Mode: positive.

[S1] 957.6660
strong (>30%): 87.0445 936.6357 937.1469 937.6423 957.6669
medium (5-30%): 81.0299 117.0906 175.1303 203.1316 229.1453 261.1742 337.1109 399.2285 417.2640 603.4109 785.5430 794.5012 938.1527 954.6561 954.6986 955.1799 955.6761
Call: Ion formula probably C56H93O12+. tR 589 s.

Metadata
MS platform: maXis
Run type: blank
Data set: Danone fermentation study
Keywords: fecal, fermentation, fermented foods
MassIVE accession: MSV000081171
